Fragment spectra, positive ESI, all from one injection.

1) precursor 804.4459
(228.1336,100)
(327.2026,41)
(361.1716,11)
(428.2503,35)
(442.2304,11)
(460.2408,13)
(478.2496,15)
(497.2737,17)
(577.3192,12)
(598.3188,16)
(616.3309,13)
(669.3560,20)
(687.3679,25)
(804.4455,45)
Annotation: Likely formula C34H61N9O13 ([M+H]+, ion C34H62N9O13+). Retention time: 3.3 min.
Ranked candidates for C34H61N9O13 [M+H]+: CC(NC(=O)C(NC(=O)C(CO)NC(=O)C(NC(=O)C(NC(=O)C(CCC(N)=O)NC(=O)C(N)C(C)C)C(C)C)C(C)O)C(C)O)C(=O)NC(C(=O)O)C(C)C (in silico), p=13%; something else, p=87%
Annotated peaks: 804.4455 C34H62N9O13+ (precursor); 228.1336 C10H18N3O3+

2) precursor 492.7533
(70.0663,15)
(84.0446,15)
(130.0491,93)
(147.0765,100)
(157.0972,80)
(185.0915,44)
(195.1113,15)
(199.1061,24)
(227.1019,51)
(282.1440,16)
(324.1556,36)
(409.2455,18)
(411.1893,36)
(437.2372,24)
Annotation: Low-mass fragments fit 130.0491 C5H8NO3+, 84.0446 C4H6NO+. No confident formula. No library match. Retention time: 3.3 min.

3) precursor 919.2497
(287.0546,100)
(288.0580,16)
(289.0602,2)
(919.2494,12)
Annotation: [M]+ of C42H47O23; a weak lead is COc1cc(C=CC(=O)OCC2OC(Oc3cc4c(OC5OC(CO)C(O)C(O)C5O)cc(O)cc4[o+]c3-c3ccc(O)c(O)c3)C(OC3OCC(O)C(O)C3O)C(O)C2O)ccc1O or something close to it. Likely class: Flavonoids. Retention time: 3.3 min.
Ranked candidates for C42H47O23 [M]+: COc1cc(C=CC(=O)OCC2OC(Oc3cc4c(OC5OC(CO)C(O)C(O)C5O)cc(O)cc4[o+]c3-c3ccc(O)c(O)c3)C(OC3OCC(O)C(O)C3O)C(O)C2O)ccc1O, p=14%; COc1cc(C=CC(=O)OCC2OC(OCC3OC(Oc4cc5c(O)cc(O)cc5[o+]c4-c4ccc(O)c(O)c4)C(OCC4OC(O)C(O)C4O)C(O)C3O)C(O)C(O)C2O)ccc1O, p=8%; Cyanidin 3-xylosyl(feruloylglucosyl)galactoside, COc1cc(C=CC(=O)OCC2OC(OCC3OC(Oc4cc5c(O)cc(O)cc5[o+]c4-c4ccc(O)c(O)c4)C(OC4OCC(O)C(O)C4O)C(O)C3O)C(O)C(O)C2O)ccc1O, p=7%; something else, p=71%
Annotated peaks: 919.2494 C42H47O23+ (precursor); 287.0546 C15H11O6+

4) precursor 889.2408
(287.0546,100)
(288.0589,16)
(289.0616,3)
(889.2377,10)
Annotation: [M]+ of C41H45O22; probably O=C(C=Cc1ccc(O)cc1)OCC1OC(Oc2cc3c(OC4OC(CO)C(O)C(O)C4O)cc(O)cc3[o+]c2-c2ccc(O)c(O)c2)C(OC2OCC(O)C(O)C2O)C(O)C1O or a near isomer. Likely class: Flavonoids. Retention time: 3.4 min.
Ranked candidates for C41H45O22 [M]+: Cyanidin 3-[6-(6-p-coumarylglucosyl)-2-xylosylgalactoside], O=C(C=Cc1ccc(O)cc1)OCC1OC(OCC2OC(Oc3cc4c(O)cc(O)cc4[o+]c3-c3ccc(O)c(O)c3)C(OC3OCC(O)C(O)C3O)C(O)C2O)C(O)C(O)C1O, p=10%; O=C(C=Cc1ccc(O)cc1)OCC1OC(OCC2OC(Oc3cc4c(O)cc(O)cc4[o+]c3-c3ccc(O)c(O)c3)C(OCC3OC(O)C(O)C3O)C(O)C2O)C(O)C(O)C1O, p=5%; O=C(C=Cc1ccc(O)cc1)OCC1OC(Oc2cc3c(OC4OC(CO)C(O)C(O)C4O)cc(O)cc3[o+]c2-c2ccc(O)c(O)c2)C(OC2OCC(O)C(O)C2O)C(O)C1O, p=3%; something else, p=82%
Annotated peaks: 889.2377 C41H45O22+ (precursor); 287.0546 C15H11O6+

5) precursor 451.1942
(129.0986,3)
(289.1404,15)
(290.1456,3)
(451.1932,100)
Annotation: Ion formula probably C21H32NaO9+. Retention time: 3.4 min.
Annotated peaks: 451.1932 C21H32NaO9+ (precursor); 289.1404 C15H22NaO4+ (loss of C6H10O5)

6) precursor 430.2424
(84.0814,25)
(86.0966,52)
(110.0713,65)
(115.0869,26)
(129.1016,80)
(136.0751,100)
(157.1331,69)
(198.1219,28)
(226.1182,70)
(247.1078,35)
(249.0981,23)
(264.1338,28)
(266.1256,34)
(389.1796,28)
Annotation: Ion formula probably C21H36NO8+. This scan alone may not settle the call. Retention time: 3.7 min.

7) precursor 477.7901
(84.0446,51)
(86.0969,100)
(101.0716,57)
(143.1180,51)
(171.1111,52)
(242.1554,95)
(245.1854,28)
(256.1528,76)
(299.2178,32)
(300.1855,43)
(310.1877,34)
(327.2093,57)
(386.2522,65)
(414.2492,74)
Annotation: Low-mass fragments fit 143.1180 C7H15N2O+, 101.0716 C4H9N2O+, 86.0969 C5H12N+, 84.0446 C4H6NO+. No confident formula. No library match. Retention time: 3.8 min.

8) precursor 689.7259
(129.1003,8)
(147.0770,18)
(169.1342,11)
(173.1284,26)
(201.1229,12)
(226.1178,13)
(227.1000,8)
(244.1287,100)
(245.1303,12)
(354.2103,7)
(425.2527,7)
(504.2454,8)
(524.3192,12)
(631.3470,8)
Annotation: No confident formula. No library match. Retention time: 3.8 min.

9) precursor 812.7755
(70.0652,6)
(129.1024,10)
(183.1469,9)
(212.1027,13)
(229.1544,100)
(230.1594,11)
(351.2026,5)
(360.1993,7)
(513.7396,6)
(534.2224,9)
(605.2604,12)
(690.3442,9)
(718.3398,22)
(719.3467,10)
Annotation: Low-mass fragments fit 129.1024 C6H13N2O+, 70.0652 C4H8N+. No confident formula. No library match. Retention time: 4.4 min.

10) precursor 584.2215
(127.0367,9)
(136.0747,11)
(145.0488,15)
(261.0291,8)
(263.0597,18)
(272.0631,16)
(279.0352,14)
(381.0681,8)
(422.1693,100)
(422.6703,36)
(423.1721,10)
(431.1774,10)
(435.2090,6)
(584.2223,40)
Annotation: Mass differences fit C6H10O5 to 422.1693. No confident formula. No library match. Retention time: 4.4 min.

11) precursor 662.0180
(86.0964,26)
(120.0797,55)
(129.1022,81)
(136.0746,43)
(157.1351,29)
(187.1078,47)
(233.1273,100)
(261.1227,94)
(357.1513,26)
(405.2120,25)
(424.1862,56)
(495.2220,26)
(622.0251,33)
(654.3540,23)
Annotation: Low-mass fragments fit 129.1022 C6H13N2O+, 120.0797 C8H10N+, 86.0964 C5H12N+. No confident formula. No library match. Retention time: 4.4 min.

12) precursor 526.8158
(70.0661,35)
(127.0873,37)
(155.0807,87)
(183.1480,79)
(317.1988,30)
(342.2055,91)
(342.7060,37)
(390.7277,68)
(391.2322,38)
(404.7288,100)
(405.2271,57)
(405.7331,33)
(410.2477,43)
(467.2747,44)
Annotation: Low-mass fragments fit 127.0873 C6H11N2O+. No confident formula. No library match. Retention time: 4.4 min.

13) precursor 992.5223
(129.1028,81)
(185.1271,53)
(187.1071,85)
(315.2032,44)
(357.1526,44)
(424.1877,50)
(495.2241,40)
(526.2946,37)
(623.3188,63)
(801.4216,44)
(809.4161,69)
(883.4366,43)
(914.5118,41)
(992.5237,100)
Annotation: Low-mass fragments fit 129.1028 C6H13N2O+. No confident formula. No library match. Retention time: 4.4 min.

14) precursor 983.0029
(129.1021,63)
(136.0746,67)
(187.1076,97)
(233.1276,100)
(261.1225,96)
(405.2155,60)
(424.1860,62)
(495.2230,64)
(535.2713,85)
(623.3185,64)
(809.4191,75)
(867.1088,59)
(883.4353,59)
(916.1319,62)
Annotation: No confident formula. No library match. Retention time: 4.5 min.

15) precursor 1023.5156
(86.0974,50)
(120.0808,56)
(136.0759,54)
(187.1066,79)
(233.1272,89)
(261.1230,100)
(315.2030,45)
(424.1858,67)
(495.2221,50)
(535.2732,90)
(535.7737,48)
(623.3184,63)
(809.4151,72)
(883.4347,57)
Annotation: Low-mass fragments fit 136.0759 C8H10NO+, 120.0808 C8H10N+. No confident formula. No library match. Retention time: 4.5 min.

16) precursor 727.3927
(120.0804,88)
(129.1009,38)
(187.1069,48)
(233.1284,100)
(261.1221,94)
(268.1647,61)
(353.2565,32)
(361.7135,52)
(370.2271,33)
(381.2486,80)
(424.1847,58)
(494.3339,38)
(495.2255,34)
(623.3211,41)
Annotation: Low-mass fragments fit 120.0804 C8H10N+. No confident formula. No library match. Retention time: 4.5 min.

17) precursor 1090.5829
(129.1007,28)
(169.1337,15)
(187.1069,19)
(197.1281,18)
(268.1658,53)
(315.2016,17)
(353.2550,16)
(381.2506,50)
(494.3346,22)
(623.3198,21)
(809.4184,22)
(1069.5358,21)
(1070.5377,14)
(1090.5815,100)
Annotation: Ion formula probably C53H88NO22+. This ion alone may not settle the call. Retention time: 4.5 min.
Annotated peaks: 1090.5815 C53H88NO22+ (precursor); 809.4184 C38H65O18+; 494.3346 C32H46O4+•; 381.2506 C21H35NO5+•; 353.2550 C20H35NO4+•; 268.1658 C15H24O4+•

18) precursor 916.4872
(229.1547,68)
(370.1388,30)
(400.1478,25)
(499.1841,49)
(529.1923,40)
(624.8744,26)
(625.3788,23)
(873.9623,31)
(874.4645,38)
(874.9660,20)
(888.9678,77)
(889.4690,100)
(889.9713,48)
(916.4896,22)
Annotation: Ion formula probably C45H74NO18+. This scan alone may not settle the call. Retention time: 4.6 min.

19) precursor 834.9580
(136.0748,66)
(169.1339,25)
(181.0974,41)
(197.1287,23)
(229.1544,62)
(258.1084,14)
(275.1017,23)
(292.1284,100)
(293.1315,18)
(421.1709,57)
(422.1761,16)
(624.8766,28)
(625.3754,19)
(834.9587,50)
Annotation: Low-mass fragments fit 169.1339 C9H17N2O+. No confident formula. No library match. Retention time: 4.6 min.

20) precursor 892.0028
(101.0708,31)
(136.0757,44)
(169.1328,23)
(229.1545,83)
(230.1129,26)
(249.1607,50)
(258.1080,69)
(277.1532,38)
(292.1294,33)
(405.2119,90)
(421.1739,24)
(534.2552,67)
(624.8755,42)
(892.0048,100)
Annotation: Low-mass fragments fit 136.0757 C8H10NO+, 101.0708 C4H9N2O+. No confident formula. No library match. Retention time: 4.7 min.

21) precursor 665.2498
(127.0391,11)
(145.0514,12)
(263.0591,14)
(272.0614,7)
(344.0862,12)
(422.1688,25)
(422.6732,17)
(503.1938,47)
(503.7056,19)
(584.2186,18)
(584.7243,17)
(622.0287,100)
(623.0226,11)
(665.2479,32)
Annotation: Mass differences fit C6H10O5 to 503.1938. Low-mass fragments fit 127.0391 C6H7O3+. No confident formula. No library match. Retention time: 4.7 min.

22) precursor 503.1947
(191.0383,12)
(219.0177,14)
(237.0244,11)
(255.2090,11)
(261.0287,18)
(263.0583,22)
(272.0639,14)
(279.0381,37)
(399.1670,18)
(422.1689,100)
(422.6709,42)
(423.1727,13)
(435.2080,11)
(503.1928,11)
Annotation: Ion formula probably C26H31O10+. This scan alone may not settle the call. Retention time: 4.8 min.

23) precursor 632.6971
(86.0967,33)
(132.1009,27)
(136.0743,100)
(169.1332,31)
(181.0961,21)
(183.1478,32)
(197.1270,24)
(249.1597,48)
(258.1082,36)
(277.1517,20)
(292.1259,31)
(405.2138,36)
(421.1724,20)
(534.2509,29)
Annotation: Low-mass fragments fit 86.0967 C5H12N+. No confident formula. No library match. Retention time: 4.9 min.

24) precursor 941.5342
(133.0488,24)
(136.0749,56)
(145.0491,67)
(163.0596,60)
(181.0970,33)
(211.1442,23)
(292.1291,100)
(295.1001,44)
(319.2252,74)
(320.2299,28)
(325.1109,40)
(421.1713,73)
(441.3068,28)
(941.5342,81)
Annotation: No confident formula. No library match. Retention time: 4.9 min.

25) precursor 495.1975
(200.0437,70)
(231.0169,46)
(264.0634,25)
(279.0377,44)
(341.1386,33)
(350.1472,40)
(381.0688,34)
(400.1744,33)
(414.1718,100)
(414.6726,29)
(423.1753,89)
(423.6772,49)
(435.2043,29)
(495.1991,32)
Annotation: No confident formula. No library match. Retention time: 4.9 min.

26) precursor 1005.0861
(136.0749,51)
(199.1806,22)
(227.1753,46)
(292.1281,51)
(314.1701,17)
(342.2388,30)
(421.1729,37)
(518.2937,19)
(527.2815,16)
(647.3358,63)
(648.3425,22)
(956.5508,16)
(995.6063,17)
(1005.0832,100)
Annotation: No confident formula. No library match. Retention time: 5.0 min.

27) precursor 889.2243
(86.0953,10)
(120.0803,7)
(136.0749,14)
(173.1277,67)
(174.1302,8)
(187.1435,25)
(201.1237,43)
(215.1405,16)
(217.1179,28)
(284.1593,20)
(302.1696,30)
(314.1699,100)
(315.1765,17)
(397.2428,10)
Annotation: Low-mass fragments fit 120.0803 C8H10N+, 86.0953 C5H12N+. No confident formula. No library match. Retention time: 5.1 min.

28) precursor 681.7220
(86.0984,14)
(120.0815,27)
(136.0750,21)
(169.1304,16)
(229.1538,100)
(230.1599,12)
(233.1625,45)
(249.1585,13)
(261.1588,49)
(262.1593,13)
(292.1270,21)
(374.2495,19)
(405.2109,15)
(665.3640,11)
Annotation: Low-mass fragments fit 120.0815 C8H10N+. No confident formula. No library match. Retention time: 5.1 min.

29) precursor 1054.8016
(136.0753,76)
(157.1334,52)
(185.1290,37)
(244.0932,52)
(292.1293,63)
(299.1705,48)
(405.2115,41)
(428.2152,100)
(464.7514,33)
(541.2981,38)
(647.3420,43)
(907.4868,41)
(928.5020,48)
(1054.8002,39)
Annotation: Low-mass fragments fit 157.1334 C8H17N2O+. No confident formula. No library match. Retention time: 5.1 min.

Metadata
Source given for the study: food metagenome
MS platform: maXis
Material: Yogurt_fruit_variety_whole_milk
Food category: food_source_complex
Extract: ethanol-water (19:1)
Method: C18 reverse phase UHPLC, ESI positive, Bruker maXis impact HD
Setting: solid material, frozen
Title: GFOP - Food - Beverage - Data set 1
Tags: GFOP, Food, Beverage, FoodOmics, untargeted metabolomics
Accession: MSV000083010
